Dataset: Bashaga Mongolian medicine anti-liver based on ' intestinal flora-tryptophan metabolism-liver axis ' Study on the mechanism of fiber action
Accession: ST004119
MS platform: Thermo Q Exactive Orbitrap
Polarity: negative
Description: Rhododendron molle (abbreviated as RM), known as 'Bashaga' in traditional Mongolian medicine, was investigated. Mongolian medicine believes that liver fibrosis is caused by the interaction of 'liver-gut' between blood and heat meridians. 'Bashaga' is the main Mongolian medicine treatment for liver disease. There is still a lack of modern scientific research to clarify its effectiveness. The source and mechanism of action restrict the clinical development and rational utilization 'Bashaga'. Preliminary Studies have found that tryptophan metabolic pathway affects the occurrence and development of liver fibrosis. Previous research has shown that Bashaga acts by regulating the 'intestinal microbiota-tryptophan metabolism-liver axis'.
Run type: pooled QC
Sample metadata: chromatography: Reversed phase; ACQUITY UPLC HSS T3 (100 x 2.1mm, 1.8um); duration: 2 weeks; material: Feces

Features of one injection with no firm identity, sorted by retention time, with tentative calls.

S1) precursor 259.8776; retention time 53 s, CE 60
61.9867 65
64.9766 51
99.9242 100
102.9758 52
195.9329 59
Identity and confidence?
Likely inorganic or metal-containing ion. (p = 0.65)

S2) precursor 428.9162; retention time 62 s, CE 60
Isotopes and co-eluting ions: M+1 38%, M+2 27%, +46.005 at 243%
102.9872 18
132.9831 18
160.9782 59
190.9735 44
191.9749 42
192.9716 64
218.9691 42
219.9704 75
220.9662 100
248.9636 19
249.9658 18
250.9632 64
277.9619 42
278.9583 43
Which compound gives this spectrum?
Likely inorganic or metal-containing ion. (p = 0.65)

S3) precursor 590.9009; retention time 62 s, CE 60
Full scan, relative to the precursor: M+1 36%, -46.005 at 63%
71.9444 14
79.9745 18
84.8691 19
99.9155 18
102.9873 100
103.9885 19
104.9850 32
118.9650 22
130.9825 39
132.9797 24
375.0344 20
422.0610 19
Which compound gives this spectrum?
Likely inorganic or metal-containing ion. (p = 0.65)

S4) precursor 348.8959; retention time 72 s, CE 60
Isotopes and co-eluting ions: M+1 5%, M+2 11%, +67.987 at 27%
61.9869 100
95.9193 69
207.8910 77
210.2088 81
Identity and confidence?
Likely inorganic or metal-containing ion. (p = 0.65)

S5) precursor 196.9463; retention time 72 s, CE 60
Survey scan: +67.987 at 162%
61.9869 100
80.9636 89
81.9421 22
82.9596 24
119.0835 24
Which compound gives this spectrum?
Likely inorganic or metal-containing ion. (p = 0.65)

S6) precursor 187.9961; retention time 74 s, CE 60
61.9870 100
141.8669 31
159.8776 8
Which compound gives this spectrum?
Likely inorganic or metal-containing ion. (p = 0.65) The spectrum may be mixed.

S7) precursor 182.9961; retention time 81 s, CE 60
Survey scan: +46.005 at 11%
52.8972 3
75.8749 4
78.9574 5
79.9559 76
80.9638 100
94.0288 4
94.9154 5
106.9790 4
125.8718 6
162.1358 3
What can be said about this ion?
Likely inorganic or metal-containing ion. (p = 0.80)

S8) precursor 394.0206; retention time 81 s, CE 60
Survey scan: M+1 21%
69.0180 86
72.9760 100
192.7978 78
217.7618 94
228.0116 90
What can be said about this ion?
Likely inorganic or metal-containing ion. (p = 0.65)
